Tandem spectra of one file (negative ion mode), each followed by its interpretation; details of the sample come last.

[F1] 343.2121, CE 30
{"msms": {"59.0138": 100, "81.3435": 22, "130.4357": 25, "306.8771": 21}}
Composition C18H31O6-; not identified further. This scan alone may not settle the call. The spectrum may be mixed. RT = 12.0 min.
Peaks:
59.0138 C2H3O2-

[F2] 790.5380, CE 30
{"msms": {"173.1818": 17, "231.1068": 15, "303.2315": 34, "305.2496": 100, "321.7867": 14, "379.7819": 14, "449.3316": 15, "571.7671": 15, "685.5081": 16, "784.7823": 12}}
Likely the lipid PE 40:6 (C45H78NO8P, [M-H]-). RT = 11.6 min

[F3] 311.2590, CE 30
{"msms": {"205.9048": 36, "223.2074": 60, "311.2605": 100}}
Composition C19H35O3-; not identified further. This scan alone may not settle the call. The spectrum may be mixed. RT = 11.2 min.
Peaks:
223.2074 C15H27O- (loss of C4H8O2)
311.2605 C19H35O3- (precursor)

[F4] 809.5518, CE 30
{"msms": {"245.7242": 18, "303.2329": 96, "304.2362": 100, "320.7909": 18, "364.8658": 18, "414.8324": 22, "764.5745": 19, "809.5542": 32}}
Ion formula probably C45H79NO9P-. The selected precursor is its M+1 isotope peak. RT = 12.1 min

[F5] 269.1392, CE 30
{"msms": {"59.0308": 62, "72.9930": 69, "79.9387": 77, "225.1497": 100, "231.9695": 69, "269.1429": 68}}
Ion formula probably C14H21O5-. The spectrum may be mixed. RT = 11.5 min

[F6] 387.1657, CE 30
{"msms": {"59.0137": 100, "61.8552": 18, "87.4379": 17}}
Composition C18H27O9-; not identified further. This scan alone may not settle the call. The spectrum may be mixed. RT = 11.4 min.
Peaks:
59.0137 C2H3O2-

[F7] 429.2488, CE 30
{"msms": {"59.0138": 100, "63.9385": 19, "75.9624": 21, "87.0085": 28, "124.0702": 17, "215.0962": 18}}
Ion formula probably C22H37O8-. The spectrum may be mixed. RT = 12.1 min.
Peaks:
59.0138 C2H3O2-
87.0085 C3H3O3-

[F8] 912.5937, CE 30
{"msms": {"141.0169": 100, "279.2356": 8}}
Ion formula probably C49H87NO12P-. Another ion of the same compound would help confirm this. Much of the strong signal is not assigned to this ion. RT = 12.2 min

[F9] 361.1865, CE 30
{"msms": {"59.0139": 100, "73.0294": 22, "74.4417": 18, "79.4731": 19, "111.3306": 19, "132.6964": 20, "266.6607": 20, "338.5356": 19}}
Composition C17H29O8-; not identified further. This scan alone may not settle the call. The spectrum may be mixed. RT = 11.7 min.
Peaks:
59.0139 C2H3O2-
73.0294 C3H5O2-

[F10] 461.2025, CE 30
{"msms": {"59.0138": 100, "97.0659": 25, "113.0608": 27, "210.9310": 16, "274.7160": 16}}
Ion formula probably C21H33O11-. The spectrum may be mixed. RT = 11.3 min.
Peaks:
59.0138 C2H3O2-
97.0659 C6H9O-
113.0608 C6H9O2-

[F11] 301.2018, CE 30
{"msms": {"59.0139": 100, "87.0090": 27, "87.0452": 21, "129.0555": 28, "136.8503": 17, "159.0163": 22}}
Ion formula probably C16H29O5-. The spectrum may be mixed. RT = 12.1 min.
Peaks:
59.0139 C2H3O2-
87.0090 C3H3O3-
87.0452 C4H7O2-
129.0555 C6H9O3-

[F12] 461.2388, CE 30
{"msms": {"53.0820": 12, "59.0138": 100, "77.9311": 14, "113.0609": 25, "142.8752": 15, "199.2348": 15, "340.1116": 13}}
Ion formula probably C22H37O10-. The spectrum may be mixed. RT = 11.1 min.
Peaks:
59.0138 C2H3O2-
113.0609 C6H9O2-

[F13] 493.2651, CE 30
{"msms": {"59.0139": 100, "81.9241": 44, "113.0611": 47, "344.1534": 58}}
Ion formula probably C23H41O11-. Another ion of the same compound would help confirm this. The spectrum may be mixed. RT = 11.4 min.
Peaks:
59.0139 C2H3O2-
113.0611 C6H9O2-

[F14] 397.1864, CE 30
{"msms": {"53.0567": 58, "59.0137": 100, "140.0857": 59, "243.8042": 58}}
Ion formula probably C20H29O8-. Another ion of the same compound would help confirm this. The spectrum may be mixed. RT = 11.0 min

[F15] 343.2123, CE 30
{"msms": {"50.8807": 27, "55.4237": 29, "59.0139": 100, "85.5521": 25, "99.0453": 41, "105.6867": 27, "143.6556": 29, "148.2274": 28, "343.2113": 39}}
Composition C18H31O6-; not identified further. This scan alone may not settle the call. The spectrum may be mixed. RT = 11.3 min

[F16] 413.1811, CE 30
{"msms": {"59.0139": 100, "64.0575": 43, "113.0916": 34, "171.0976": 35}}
Ion formula probably C20H29O9-. Much of the strong signal is not assigned to this ion. The spectrum may be mixed. RT = 11.8 min

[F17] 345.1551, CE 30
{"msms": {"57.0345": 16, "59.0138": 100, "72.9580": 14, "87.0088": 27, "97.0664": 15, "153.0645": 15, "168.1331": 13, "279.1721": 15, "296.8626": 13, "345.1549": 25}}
Ion formula probably C16H25O8-. RT = 11.5 min.
Peaks:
57.0345 C3H5O-
59.0138 C2H3O2-
87.0088 C3H3O3-
97.0664 C6H9O-
345.1549 C16H25O8- (precursor)

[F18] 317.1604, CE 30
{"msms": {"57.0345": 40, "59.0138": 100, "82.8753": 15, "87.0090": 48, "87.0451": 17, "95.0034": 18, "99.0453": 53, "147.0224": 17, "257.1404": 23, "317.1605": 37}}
Ion formula probably C15H25O7-. RT = 11.0 min.
Peaks:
57.0345 C3H5O-
59.0138 C2H3O2-
87.0090 C3H3O3-
87.0451 C4H7O2-
99.0453 C5H7O2-
257.1404 C13H21O5- (loss of C2H4O2)
317.1605 C15H25O7- (precursor)

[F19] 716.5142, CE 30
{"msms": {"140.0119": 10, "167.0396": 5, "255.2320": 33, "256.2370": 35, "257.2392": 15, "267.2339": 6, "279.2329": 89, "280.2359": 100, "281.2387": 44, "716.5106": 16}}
Ion formula probably C39H73NO8P-. The selected precursor is its M+2 isotope peak. RT = 12.0 min

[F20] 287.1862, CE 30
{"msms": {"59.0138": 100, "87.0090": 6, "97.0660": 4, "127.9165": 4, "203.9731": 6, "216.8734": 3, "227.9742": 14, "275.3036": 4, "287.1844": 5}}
Ion formula probably C15H27O5-. Another ion of the same compound would help confirm this. The spectrum may be mixed. RT = 11.7 min.
Peaks:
59.0138 C2H3O2-
87.0090 C3H3O3-
97.0660 C6H9O-
287.1844 C15H27O5- (precursor)

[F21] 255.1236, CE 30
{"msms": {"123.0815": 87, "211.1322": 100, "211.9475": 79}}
Ion formula probably C13H19O5-. The spectrum may be mixed. RT = 12.3 min

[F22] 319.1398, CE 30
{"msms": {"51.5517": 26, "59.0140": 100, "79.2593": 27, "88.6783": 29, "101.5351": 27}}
Composition C14H23O8-; not identified further. Another ion of the same compound would help confirm this. Much of the strong signal is not assigned to this ion. The spectrum may be mixed. RT = 11.8 min

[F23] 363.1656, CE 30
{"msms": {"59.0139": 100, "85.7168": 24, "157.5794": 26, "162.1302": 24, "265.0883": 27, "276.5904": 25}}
Ion formula probably C16H27O9-. Much of the strong signal is not assigned to this ion. The spectrum may be mixed. RT = 11.0 min

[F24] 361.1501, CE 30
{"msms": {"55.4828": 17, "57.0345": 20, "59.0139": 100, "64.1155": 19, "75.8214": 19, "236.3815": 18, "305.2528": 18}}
Ion formula probably C16H25O9-. The spectrum may be mixed. RT = 11.3 min.
Peaks:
57.0345 C3H5O-
59.0139 C2H3O2-

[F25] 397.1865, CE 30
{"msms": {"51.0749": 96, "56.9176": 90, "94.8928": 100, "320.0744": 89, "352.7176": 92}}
Ion formula probably C20H29O8-. Another ion of the same compound would help confirm this. Much of the strong signal is not assigned to this ion. The spectrum may be mixed. RT = 11.4 min

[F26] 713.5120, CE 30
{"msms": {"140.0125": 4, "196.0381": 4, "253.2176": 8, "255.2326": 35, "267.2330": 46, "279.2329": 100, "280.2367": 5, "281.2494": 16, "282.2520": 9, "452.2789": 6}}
Likely formula C40H75O8P ([M-H]-, ion C40H74O8P-). RT = 11.9 min.
Peaks:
253.2176 C16H29O2-
255.2326 C16H31O2-
267.2330 C17H31O2-
279.2329 C18H31O2-
281.2494 C18H33O2-

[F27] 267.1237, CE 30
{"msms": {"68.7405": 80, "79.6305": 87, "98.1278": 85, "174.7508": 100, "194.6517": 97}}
Ion formula probably C14H19O5-. Another ion of the same compound would help confirm this. The spectrum may be mixed. RT = 11.2 min

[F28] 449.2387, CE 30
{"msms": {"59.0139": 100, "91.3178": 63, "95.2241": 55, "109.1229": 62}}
Ion formula probably C21H37O10-. Another ion of the same compound would help confirm this. Much of the strong signal is not assigned to this ion. The spectrum may be mixed. RT = 11.7 min

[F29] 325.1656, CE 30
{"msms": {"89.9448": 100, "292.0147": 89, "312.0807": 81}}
Ion formula probably C17H25O6-. Another ion of the same compound would help confirm this. The spectrum may be mixed. RT = 11.7 min

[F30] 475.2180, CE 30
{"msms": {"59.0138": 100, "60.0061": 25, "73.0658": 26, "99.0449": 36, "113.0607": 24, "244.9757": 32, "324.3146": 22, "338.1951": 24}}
Composition C22H35O11-; not identified further. This scan alone may not settle the call. The spectrum may be mixed. RT = 11.0 min.
Peaks:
59.0138 C2H3O2-
73.0658 C4H9O-
99.0449 C5H7O2-
113.0607 C6H9O2-

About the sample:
Species: Caenorhabditis elegans
Acquired on: Thermo Orbitrap ID-X Tribrid
Method: negative mode lipidomics, C18
Material: whole worms (day 1 adults)
Genotype: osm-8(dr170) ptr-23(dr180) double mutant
Medium: NGM plates with OP50, 51 mM NaCl
Time: day 1 adult
Sample metadata: sample source: C.Elegans tissue
Title: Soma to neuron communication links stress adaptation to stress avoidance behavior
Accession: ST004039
